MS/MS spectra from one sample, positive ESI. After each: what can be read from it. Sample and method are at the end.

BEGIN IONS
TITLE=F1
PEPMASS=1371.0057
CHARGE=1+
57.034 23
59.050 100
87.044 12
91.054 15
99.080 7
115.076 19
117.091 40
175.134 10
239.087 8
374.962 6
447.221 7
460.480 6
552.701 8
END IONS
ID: Small ions: 117.091 C6H13O2+, 115.076 C6H11O2+, 99.080 C6H11O+, 91.054 C7H7+, 87.044 C4H7O2+, 59.050 C3H7O+, 57.034 C3H5O+. It comes off at 419 s.

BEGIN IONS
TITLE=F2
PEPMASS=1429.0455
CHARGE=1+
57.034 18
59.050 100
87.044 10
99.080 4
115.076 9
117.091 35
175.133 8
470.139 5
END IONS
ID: Ion formula probably C72H150NO25+. It comes off at 425 s.
Chance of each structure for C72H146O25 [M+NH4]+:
- CC(O)COC(C)COC(C)COC(C)COC(C)COC(C)COC(C)COC(C)COC(C)COC(C)COC(C)COC(C)COC(C)COC(C)COC(C)COC(C)COC(C)COC(C)COC(C)COC(C)COC(C)COC(C)COC(C)COC(C)CO: 44%
- other: 56%
Assigned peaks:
- m/z 175.133 C9H19O3+
- m/z 117.091 C6H13O2+
- m/z 115.076 C6H11O2+
- m/z 99.080 C6H11O+
- m/z 87.044 C4H7O2+
- m/z 59.050 C3H7O+
- m/z 57.034 C3H5O+

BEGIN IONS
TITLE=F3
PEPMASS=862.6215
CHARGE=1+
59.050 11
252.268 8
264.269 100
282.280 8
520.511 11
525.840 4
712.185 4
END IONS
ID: Tentatively the lipid Hex2Cer 34:1;O2 (C46H87NO13, [M+H]+). It comes off at 457 s.
Assigned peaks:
- m/z 264.269 C18H34N+
- m/z 252.268 C17H34N+
- m/z 59.050 C3H7O+

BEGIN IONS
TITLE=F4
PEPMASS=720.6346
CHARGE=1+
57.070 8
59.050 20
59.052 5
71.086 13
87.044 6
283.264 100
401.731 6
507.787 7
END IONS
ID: Candidate ion formulas, none certain: C41H86NO8+ (76% of fragment height). If C41H86NO8+: assigned ions: 283.264 C18H35O2+, 87.044 C4H7O2+, 71.086 C5H11+, 59.050 C3H7O+, 57.070 C4H9+. It comes off at 512 s.

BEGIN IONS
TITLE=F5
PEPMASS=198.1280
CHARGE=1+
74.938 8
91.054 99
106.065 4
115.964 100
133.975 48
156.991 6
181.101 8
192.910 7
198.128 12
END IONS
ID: Composition C14H16N+; not identified further. Some main peaks are unassigned, so the spectrum may be mixed. It comes off at 615 s.

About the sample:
Source: Homo sapiens
Instrument: Q Exactive
Clinical group: Staphylococcus aureus device infection
Method: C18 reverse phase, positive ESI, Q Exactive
Extract: methanol-water (4:1)
Material: saliva swab
Treatment: bacteriophage therapy with antibiotics
Time: day 35
Dataset: Bacteriophage
